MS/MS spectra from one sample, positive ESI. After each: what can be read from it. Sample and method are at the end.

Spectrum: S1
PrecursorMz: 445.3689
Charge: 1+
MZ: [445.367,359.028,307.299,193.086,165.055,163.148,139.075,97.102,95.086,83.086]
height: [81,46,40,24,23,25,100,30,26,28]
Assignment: Ion C29H49O3+, likely [M+H]+ of C29H48O3; structure open. RT 25.7 min.
Peak formulas, by exact mass: 445.367 C29H49O3+ (precursor) | 307.299 C21H39O+ | 193.086 C11H13O3+ | 165.055 C9H9O3+ | 163.148 C12H19+ | 139.075 C8H11O2+ | 97.102 C7H13+ | 95.086 C7H11+ | 83.086 C6H11+
Candidates for C29H48O3 [M+H]+, with the chance of each: 10% CCCCCCCCCCCCCCCCCCC=CC(=O)c1ccc(OC)c(OC)c1 (in silico) | 7% CC(=CC(=O)c1c(C)c(O)c(C)c(C)c1O)CCCC(C)CCCC(C)CCCC(C)C | 83% something else

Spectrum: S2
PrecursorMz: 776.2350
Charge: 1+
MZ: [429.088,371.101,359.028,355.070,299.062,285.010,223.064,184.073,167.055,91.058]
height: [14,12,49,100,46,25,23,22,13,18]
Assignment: Likely siloxane background ion. RT 25.8 min.

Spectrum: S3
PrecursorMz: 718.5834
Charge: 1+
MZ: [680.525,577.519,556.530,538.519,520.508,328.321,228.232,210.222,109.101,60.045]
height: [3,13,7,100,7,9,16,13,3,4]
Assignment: Tentatively the lipid HexCer 34:0;O3 (C40H79NO9, [M+H]+). RT 25.8 min.
Peak formulas, by exact mass: 577.519 C37H69O4+ | 556.530 C34H70NO4+ | 538.519 C34H68NO3+ | 520.508 C34H66NO2+ | 328.321 C20H42NO2+ | 228.232 C14H30NO+ | 210.222 C14H28N+ | 60.045 C2H6NO+

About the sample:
Sample origin: Euploea core
Mass spectrometer: Q Exactive
Study design: Untargeted metabolomics of a gut segment (midgut, MG1) from the butterfly Euploea core.
Study: Euploeacore ECMG1gutsegment untargeted mzxml
Accession: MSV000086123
